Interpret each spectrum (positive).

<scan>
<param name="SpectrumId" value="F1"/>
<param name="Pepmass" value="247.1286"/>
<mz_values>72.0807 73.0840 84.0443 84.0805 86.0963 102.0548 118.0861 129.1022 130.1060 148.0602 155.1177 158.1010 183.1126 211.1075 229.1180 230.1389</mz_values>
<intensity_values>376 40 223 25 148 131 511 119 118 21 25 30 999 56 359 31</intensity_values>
<assignment>"C4H10N+ (C6H9NO5 lost)" "" "C4H6NO+ (C6H13NO4 lost)" "" "C5H12N+ (C5H7NO5 lost)" "C4H8NO2+ (C6H11NO3 lost)" "C5H12NO2+ (C5H7NO3 lost)" "C6H13N2O+ (C4H6O4 lost)" "" "" "" "" "C9H15N2O2+ (CH2O2 + H2O lost)" "C10H15N2O3+ (2 H2O lost)" "C10H17N2O4+ (H2O lost)" ""</assignment>
</scan>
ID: [M+H]+ of C10H18N2O5; a weak lead is H-glu-val-oh, CC(C)C(NC(=O)C(N)CCC(=O)O)C(=O)O or something close to it. Likely class: Carboxylic acids and derivatives. tR 1.1 min. CE 30.
Structure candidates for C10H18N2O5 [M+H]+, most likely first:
0.64 H-glu-val-oh, CC(C)C(NC(=O)C(N)CCC(=O)O)C(=O)O
0.04 gamma-glutamylvaline, CC(C)C(NC(=O)CCC(N)C(=O)O)C(=O)O
0.32 other

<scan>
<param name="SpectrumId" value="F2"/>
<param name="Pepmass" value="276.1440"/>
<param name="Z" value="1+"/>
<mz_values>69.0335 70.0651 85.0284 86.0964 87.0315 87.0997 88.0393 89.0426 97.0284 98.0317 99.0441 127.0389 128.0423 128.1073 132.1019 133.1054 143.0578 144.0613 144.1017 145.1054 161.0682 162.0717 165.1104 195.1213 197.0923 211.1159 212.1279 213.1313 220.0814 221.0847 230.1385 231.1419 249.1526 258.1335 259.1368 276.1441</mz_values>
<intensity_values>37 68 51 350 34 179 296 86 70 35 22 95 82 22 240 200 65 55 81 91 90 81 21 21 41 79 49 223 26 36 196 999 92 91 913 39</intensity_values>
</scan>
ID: The ion is C12H22NO6+. Another ion of the same compound would help confirm this. Some main peaks are unassigned, so the spectrum may be mixed. tR 1.1 min. CE 30.

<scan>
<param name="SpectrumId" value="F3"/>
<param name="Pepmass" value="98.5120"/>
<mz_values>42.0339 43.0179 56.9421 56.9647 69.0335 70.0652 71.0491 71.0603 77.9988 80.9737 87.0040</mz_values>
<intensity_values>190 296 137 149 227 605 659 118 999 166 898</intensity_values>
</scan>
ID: No formula scored well. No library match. tR 1.1 min. CE 30.

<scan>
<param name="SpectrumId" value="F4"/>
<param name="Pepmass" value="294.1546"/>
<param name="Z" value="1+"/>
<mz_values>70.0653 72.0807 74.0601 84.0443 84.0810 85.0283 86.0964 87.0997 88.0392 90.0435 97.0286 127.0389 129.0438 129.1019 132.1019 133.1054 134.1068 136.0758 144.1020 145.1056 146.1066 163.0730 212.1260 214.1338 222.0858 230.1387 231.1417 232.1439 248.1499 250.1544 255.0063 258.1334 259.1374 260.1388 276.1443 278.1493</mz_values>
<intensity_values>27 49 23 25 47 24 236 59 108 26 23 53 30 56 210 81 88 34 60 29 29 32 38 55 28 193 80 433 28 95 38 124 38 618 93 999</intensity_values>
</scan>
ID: Likely formula C12H23NO7 ([M+H]+, ion C12H24NO7+). Some main peaks are unassigned, so the spectrum may be mixed. tR 1.2 min. CE 30.

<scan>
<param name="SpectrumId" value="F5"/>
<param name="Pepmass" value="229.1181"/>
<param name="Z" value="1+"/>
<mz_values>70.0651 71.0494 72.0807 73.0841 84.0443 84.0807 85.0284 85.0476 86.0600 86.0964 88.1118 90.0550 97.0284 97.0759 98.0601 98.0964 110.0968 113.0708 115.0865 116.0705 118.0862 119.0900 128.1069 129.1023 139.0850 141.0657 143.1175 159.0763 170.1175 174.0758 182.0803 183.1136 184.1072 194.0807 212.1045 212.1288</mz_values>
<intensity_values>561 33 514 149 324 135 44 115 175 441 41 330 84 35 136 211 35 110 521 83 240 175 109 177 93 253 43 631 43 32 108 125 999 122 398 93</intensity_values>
<assignment>"C4H8N+ (C6H9NO4 lost)" "" "C4H10N+ (C6H7NO4 lost)" "" "C4H6NO+ (C6H11NO3 lost)" "C5H10N+ (C5H7NO4 lost)" "C4H5O2+ (C6H12N2O2 lost)" "" "C4H8NO+ (C6H9NO3 lost)" "C5H12N+ (C5H5NO4 lost)" "C5H14N+ (C5H3NO4 lost)" "C3H8NO2+ (C7H9NO2 lost)" "C5H5O2+ (C5H12N2O2 lost)" "" "C5H8NO+ (C5H9NO3 lost)" "C6H12N+ (C4H5NO4 lost)" "" "C5H9N2O+ (C5H8O3 lost)" "C5H11N2O+ (C5H6O3 lost)" "C5H10NO2+ (C5H7NO2 lost)" "C5H12NO2+ (C5H5NO2 lost)" "" "C7H14NO+ (C3H3NO3 lost)" "C6H13N2O+ (C4H4O3 lost)" "" "C6H9N2O2+ (C4H8O2 lost)" "C7H15N2O+ (C3H2O3 lost)" "C6H11N2O3+ (C4H6O lost)" "C9H16NO2+ (CHNO2 lost)" "" "C9H12NO3+ (CH5NO lost)" "C9H15N2O2+ (CH2O2 lost)" "" "C10H12NO3+ (H2O + NH3 lost)" "" ""</assignment>
</scan>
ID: Likely formula C10H16N2O4 ([M+H]+, ion C10H17N2O4+). tR 1.2 min. CE 30.

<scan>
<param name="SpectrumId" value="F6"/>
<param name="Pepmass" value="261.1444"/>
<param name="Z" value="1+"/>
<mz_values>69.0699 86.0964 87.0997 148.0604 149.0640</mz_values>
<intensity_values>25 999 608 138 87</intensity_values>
<assignment>"" "C5H12N+ (C6H9NO5 lost)" "" "C5H10NO4+ (C6H11NO lost)" ""</assignment>
</scan>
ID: Likely Leu-Glu, CC(C)CC(N)C(=O)NC(CCC(=O)O)C(=O)O or a close isomer (C11H20N2O5, [M+H]+). Likely class: Carboxylic acids and derivatives. tR 1.2 min. CE 30.
Structure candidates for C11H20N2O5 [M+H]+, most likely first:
0.16 Isoleucylglutamate, CCC(C)C(N)C(=O)NC(CCC(=O)O)C(=O)O
0.08 Leu-Glu, CC(C)CC(N)C(=O)NC(CCC(=O)O)C(=O)O
0.76 other

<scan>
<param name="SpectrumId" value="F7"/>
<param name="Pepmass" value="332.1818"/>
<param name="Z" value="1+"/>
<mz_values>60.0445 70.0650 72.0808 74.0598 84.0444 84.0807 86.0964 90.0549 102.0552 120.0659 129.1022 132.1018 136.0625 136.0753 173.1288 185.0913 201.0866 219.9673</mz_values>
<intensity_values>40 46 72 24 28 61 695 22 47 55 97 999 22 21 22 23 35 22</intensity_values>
<assignment>"" "C4H8N+" "C4H10N+" "" "" "C5H10N+" "C5H12N+" "" "C4H8NO2+" "C4H10NO3+" "C6H13N2O+" "C6H14NO2+" "" "" "" "" "" ""</assignment>
</scan>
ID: [M+H]+ of C14H25N3O6; a weak lead is Ala-Glu-Ile, CCC(C)C(NC(=O)C(CCC(=O)O)NC(=O)C(C)N)C(=O)O or something close to it. tR 1.2 min. CE 30.
Structure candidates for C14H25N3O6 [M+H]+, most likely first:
0.06 Glu-Ala-Ile, CCC(C)C(NC(=O)C(C)NC(=O)C(N)CCC(=O)O)C(=O)O
0.05 Ala-Glu-Ile, CCC(C)C(NC(=O)C(CCC(=O)O)NC(=O)C(C)N)C(=O)O
0.89 other

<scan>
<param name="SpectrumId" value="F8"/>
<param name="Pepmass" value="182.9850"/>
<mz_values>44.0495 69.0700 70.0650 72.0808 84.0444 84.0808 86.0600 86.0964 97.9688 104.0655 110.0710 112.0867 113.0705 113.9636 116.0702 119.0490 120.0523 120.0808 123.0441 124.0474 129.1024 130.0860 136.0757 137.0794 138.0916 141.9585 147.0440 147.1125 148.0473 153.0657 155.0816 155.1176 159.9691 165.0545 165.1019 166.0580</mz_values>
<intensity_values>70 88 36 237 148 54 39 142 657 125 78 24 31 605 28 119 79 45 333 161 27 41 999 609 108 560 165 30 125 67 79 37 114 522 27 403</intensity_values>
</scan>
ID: No formula scored well. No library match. tR 1.2 min. CE 30.

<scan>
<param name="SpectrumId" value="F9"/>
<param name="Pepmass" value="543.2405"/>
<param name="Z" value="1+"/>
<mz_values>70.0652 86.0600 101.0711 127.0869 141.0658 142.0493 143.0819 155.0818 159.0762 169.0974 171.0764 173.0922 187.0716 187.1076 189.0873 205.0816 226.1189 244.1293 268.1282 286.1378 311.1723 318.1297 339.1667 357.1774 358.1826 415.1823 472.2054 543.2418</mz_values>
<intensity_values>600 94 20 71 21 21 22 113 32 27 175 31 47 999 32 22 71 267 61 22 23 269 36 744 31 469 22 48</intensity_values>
<assignment>"C4H8N+" "C4H8NO+" "" "C6H11N2O+" "" "" "" "C7H11N2O2+" "" "" "C7H11N2O3+" "" "" "C8H15N2O3+" "" "" "C10H16N3O3+" "C10H18N3O4+" "C12H18N3O4+" "" "" "C12H20N3O7+" "" "C15H25N4O6+ (C7H10N2O4 lost)" "" "C17H27N4O8+ (C5H8N2O2 lost)" "" "C22H35N6O10+ precursor"</assignment>
</scan>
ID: Likely formula C22H34N6O10 ([M+H]+, ion C22H35N6O10+). tR 1.2 min. CE 30.
Structure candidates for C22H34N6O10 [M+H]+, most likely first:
0.19 CC(NC(=O)C1CCCN1C(=O)CNC(=O)C1CC(O)CN1C(=O)C(CCC(=O)O)NC(=O)CN)C(=O)O (in silico)
0.81 other

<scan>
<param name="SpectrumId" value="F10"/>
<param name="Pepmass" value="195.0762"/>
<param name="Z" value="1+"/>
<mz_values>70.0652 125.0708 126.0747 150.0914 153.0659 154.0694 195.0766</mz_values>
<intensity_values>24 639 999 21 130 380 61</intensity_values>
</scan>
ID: The ion is C9H11N2O3+. Another ion of the same compound would help confirm this. Some main peaks are unassigned, so the spectrum may be mixed. tR 1.2 min. CE 30.

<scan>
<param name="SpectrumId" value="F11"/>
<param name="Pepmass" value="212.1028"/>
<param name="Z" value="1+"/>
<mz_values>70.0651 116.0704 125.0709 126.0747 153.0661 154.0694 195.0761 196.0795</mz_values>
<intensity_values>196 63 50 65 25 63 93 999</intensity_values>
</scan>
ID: Tentative composition C9H14N3O3+. Some main peaks are unassigned, so the spectrum may be mixed. tR 1.2 min. CE 30.

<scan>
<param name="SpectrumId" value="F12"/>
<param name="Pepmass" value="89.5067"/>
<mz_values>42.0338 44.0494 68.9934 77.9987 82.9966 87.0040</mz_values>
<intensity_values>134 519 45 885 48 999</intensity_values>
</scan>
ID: No formula scored well. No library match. tR 1.2 min. CE 30.

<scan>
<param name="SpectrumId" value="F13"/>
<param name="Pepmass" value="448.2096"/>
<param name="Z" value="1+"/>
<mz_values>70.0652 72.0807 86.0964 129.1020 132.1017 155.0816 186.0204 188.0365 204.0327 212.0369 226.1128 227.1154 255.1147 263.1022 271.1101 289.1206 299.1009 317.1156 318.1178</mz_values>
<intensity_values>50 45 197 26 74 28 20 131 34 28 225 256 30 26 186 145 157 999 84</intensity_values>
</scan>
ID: Low-mass fragments fit 132.1017 C6H14NO2+, 86.0964 C5H12N+, 70.0652 C4H8N+. Often a marker: 86.0964 (leucine or isoleucine immonium); isomers are possible. No formula scored well. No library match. tR 1.2 min. CE 30.

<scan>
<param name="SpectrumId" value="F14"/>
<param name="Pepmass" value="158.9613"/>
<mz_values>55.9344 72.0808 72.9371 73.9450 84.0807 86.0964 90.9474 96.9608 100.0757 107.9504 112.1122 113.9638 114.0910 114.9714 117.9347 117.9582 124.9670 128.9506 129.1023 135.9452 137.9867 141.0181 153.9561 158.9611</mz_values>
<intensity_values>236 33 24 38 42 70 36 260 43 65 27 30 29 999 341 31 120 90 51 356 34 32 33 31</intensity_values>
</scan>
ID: Likely inorganic or metal-containing ion. tR 1.2 min. CE 30.

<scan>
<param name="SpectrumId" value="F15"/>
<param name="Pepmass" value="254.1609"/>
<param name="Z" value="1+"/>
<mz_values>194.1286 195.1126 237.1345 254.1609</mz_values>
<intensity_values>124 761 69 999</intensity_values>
<assignment>"C10H16N3O+ (CH4N2O lost)" "C10H15N2O2+ (CH5N3 lost)" "C11H17N4O2+ (NH3 lost)" "C11H20N5O2+ precursor"</assignment>
</scan>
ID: [M+H]+ of C11H19N5O2; a weak lead is Verpacamide A, NC(N)=NCCCC1NC(=O)C2CCCN2C1=O or something close to it. Likely class: Carboxylic acids and derivatives. tR 1.2 min. CE 30.
Structure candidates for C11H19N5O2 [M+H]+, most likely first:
0.60 Verpacamide A, NC(N)=NCCCC1NC(=O)C2CCCN2C1=O
0.40 other

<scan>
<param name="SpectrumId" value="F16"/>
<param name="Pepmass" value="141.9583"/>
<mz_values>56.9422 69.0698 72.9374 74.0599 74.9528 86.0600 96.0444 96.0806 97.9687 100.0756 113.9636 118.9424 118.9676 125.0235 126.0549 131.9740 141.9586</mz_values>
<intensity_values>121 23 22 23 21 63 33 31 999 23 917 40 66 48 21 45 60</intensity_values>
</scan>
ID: Likely inorganic or metal-containing ion. tR 1.2 min. CE 30.

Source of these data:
Sample origin: Lacticaseibacillus casei
Mass spectrometer: Thermo Orbitrap Exploris 120
Method: positive ion mode, reversed phase
Material: bacterial cells
Treatment: hydrogen peroxide oxidative stress
Medium: MRS
Time: 2 hours
Dose: 1.5 mM
Genotype: evolved strain
Project: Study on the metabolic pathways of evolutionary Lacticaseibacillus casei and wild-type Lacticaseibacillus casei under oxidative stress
